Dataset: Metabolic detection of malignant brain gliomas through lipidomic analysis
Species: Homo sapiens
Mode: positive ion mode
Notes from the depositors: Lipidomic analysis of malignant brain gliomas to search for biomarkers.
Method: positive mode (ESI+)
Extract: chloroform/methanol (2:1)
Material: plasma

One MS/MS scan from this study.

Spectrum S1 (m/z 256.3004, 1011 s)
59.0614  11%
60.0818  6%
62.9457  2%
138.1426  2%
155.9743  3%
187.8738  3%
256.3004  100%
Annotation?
Ion formula C17H38N+; adduct and structure open.
